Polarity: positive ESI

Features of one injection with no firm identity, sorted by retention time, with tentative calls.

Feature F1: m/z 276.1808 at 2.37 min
104.0714	398	C4H10NO2+
105.0745	25
167.0935	20
169.0809	19
184.1399	20
276.1807	999	C13H26NO5+ (precursor)
Identity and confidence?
Best ion formula, uncertain: C13H26NO5+. Estimated probability 0.64.

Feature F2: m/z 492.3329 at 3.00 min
104.0708	999	C4H10NO2+
136.0087	79
276.8507	70
492.3343	379	C28H46NO6+ (precursor)
Best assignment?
Best ion formula, uncertain: C28H46NO6+. This scan alone may not settle the call. Estimated probability 0.78.

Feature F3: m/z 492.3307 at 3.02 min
104.0706	999	C4H10NO2+
105.0707	58	C8H9+
492.3319	315	C28H46NO6+ (precursor)
Which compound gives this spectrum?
Best ion formula, uncertain: C28H46NO6+. This scan alone may not settle the call. Estimated probability 0.78.

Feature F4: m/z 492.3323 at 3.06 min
104.0704	999	C4H10NO2+
492.3297	409	C28H46NO6+ (precursor)
Identity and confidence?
Best ion formula, uncertain: C28H46NO6+. Class: Steroids and steroid derivatives. Estimated probability 0.77.

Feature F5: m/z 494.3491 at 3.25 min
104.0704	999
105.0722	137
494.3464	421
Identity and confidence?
Low-mass fragments fit 104.0704 C4H10NO2+. Ranked ion formulas (unconfirmed): C28H48NO6+ (38% of fragment height). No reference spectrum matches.

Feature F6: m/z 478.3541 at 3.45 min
86.0578	62
104.0697	999	C4H10NO2+
231.0499	52
252.8258	67
330.0280	77
336.8253	45
353.9323	47
365.0443	42
365.9185	40
391.4014	62
441.0275	47
459.1483	75
Identity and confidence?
Best ion formula, uncertain: C28H48NO5+. Estimated probability 0.75.
Candidates for C28H47NO5 [M+H]+, with the chance of each: CCOC(=O)CNC(=O)CCC(C)C1CCC2C3C(O)CC4CC(O)CCC4(C)C3CCC12C, p=0.08 | gamma-aminobutyroursodeoxycholic acid, CC(CCC(=O)NCCCC(=O)O)C1CCC2C3C(O)CC4CC(O)CCC4(C)C3CCC12C, p=0.07 | CC(CNC(=O)CCC(C)C1CCC2C3C(O)CC4CC(O)CCC4(C)C3CCC12C)C(=O)O, p=0.06 | COC(=O)CCNC(=O)CCC(C)C1CCC2C3C(O)CC4CC(O)CCC4(C)C3CCC12C, p=0.06 | none of these, p=0.73

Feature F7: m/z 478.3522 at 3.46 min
104.0707	999	C4H10NO2+
105.0769	95
478.3521	380	C28H48NO5+ (precursor)
Identity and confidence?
Best ion formula, uncertain: C28H48NO5+. Class: Steroids and steroid derivatives. Estimated probability 0.80.
Candidates for C28H47NO5 [M+H]+, with the chance of each: CCOC(=O)CNC(=O)CCC(C)C1CCC2C3C(O)CC4CC(O)CCC4(C)C3CCC12C, p=0.07 | CCOC(=O)CNC(=O)CCC(C)C1CCC2C3CCC4CC(O)CCC4(C)C3CC(O)C12C, p=0.07 | COC(=O)CCNC(=O)CCC(C)C1CCC2C3C(O)CC4CC(O)CCC4(C)C3CCC12C, p=0.04 | CC(CC(=O)O)NC(=O)CCC(C)C1CCC2C3C(O)CC4CC(O)CCC4(C)C3CCC12C, p=0.04 | none of these, p=0.78

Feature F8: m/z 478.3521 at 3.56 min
104.0703	999	C4H10NO2+
105.0742	83
478.3536	642	C28H48NO5+ (precursor)
What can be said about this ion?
Best ion formula, uncertain: C28H48NO5+. Class: Steroids and steroid derivatives. Estimated probability 0.77.
Candidates for C28H47NO5 [M+H]+, with the chance of each: CCOC(=O)CNC(=O)CCC(C)C1CCC2C3CCC4CC(O)CCC4(C)C3CC(O)C12C, p=0.05 | CCOC(=O)CNC(=O)CCC(C)C1CCC2C3C(O)CC4CC(O)CCC4(C)C3CCC12C, p=0.05 | COC(=O)CCNC(=O)CCC(C)C1CCC2C3C(O)CC4CC(O)CCC4(C)C3CCC12C, p=0.03 | none of these, p=0.87

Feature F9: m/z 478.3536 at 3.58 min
104.0702	999	C4H10NO2+
478.3531	399	C28H48NO5+ (precursor)
Which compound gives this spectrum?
Best ion formula, uncertain: C28H48NO5+. Class: Steroids and steroid derivatives. Estimated probability 0.77.
Candidates for C28H47NO5 [M+H]+, with the chance of each: CCOC(=O)CNC(=O)CCC(C)C1CCC2C3CCC4CC(O)CCC4(C)C3CC(O)C12C, p=0.05 | CCOC(=O)CNC(=O)CCC(C)C1CCC2C3C(O)CC4CC(O)CCC4(C)C3CCC12C, p=0.05 | COC(=O)CCNC(=O)CCC(C)C1CCC2C3C(O)CC4CC(O)CCC4(C)C3CCC12C, p=0.03 | none of these, p=0.87

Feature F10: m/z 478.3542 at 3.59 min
104.0703	999	C4H10NO2+
105.0713	73
478.3543	586	C28H48NO5+ (precursor)
Identity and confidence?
Best ion formula, uncertain: C28H48NO5+. This scan alone may not settle the call. Estimated probability 0.78.
Candidates for C28H47NO5 [M+H]+, with the chance of each: CCOC(=O)CNC(=O)CCC(C)C1CCC2C3C(O)CC4CC(O)CCC4(C)C3CCC12C, p=0.05 | CCOC(=O)CNC(=O)CCC(C)C1CCC2C3CCC4CC(O)CCC4(C)C3CC(O)C12C, p=0.05 | COC(=O)CCNC(=O)CCC(C)C1CCC2C3C(O)CC4CC(O)CCC4(C)C3CCC12C, p=0.03 | CC(CC(=O)O)NC(=O)CCC(C)C1CCC2C3C(O)CC4CC(O)CCC4(C)C3CCC12C, p=0.03 | none of these, p=0.84

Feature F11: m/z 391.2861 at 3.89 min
81.0726	40
107.0837	42
145.1012	46	C11H13+
187.1485	51	C14H19+
213.1675	92
309.2582	501	C23H33+ (loss of CH6O4)
310.2626	140
337.2570	259
355.2639	999	C24H35O2+ (loss of 2 H2O)
356.2663	140
373.2756	580	C24H37O3+ (loss of H2O)
374.2770	179
391.2878	74	C24H39O4+ (precursor)
Annotation?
Tentatively 12-Ketolithocholic acid, CC(CCC(=O)O)C1CCC2C3CCC4CC(O)CCC4(C)C3CC(=O)C12C (C24H38O4, [M+H]+). Class: Steroids and steroid derivatives. Estimated probability 0.58.
Candidates for C24H38O4 [M+H]+, with the chance of each: 12-Ketolithocholic acid, CC(CCC(=O)O)C1CCC2C3CCC4CC(O)CCC4(C)C3CC(=O)C12C, p=0.58 | CC(CCC(=O)O)C1CCC2C3CCC4CCCCC4(C)C3C(=O)C(O)C12C, p=0.07 | 3beta-Hydroxy-11-oxo-5beta-cholan-24-oic Acid, CC(CCC(=O)O)C1CCC2C3CCC4CC(O)CCC4(C)C3C(=O)CC12C, p=0.04 | 3a,7k-chenodeoxy-cholic-acid, CC(CCC(=O)O)C1CCC2C3C(=O)CC4CC(O)CCC4(C)C3CCC12C, p=0.04 | 7beta-Hydroxy-12-oxo-5beta-cholan-24-oic Acid, CC(CCC(=O)O)C1CCC2C3C(O)CC4CCCCC4(C)C3CC(=O)C12C, p=0.04 | none of these, p=0.23

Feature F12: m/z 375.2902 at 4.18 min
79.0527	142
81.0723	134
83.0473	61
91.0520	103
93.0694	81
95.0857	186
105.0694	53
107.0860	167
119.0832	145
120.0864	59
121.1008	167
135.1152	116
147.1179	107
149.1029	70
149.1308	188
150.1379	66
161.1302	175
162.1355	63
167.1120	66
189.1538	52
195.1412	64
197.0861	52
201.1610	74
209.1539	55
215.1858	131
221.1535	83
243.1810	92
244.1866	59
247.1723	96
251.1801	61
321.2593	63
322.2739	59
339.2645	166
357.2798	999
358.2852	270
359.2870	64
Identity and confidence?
Composition C24H39O3+; not identified further.

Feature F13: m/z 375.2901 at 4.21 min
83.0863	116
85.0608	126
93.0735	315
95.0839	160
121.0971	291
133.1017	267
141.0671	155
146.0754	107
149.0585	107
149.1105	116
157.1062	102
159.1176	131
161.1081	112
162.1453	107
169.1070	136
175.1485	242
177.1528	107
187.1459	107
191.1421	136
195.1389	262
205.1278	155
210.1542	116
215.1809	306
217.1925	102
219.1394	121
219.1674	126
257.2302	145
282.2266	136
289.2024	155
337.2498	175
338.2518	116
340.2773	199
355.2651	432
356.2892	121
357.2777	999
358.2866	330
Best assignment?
Composition C24H39O3+; not identified further.

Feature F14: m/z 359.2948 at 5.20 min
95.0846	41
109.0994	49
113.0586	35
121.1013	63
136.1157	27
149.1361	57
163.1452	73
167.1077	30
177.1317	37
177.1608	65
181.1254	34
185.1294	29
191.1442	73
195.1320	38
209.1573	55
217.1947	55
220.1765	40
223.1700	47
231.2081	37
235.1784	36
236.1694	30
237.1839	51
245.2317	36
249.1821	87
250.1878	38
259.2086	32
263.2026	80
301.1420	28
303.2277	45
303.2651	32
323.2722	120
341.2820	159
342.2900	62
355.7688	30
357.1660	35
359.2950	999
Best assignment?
Likely Lithocholic acid, CC(CCC(=O)O)C1CCC2C3CCC4CC(O)CCC4(C)C3CCC12C or a close isomer (C24H40O3, [M+H-H2O]+).

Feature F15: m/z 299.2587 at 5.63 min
81.0710	58
83.0855	78	C6H11+
95.0837	72
97.1015	92	C7H13+
107.0844	32	C8H11+
109.0990	53
111.1168	43	C8H15+
121.1029	26
123.1167	63	C9H15+
125.1303	62
133.1010	41	C10H13+
135.1161	29	C10H15+
137.0975	21
137.1323	21	C10H17+
141.1278	216	C9H17O+
142.1301	53
151.1107	36	C10H15O+
161.1317	41	C12H17+
167.1443	27
169.1556	25
175.1507	49
179.1419	57
179.1803	31	C13H23+
180.1435	26
181.1590	26	C12H21O+
193.1585	76
235.2401	32	C17H31+ (loss of CH2O2 + H2O)
236.2470	34
245.2279	199
246.2288	35
253.2540	329	C17H33O+ (loss of CH2O2)
254.2585	66
257.2473	22	C16H33O2+ (loss of C2H2O)
263.2375	184	C18H31O+ (loss of 2 H2O)
281.2491	201	C18H33O2+ (loss of H2O)
299.2582	999	C18H35O3+ (precursor)
Best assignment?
Composition C18H35O3+; not identified further. This scan alone may not settle the call. Estimated probability 0.98.
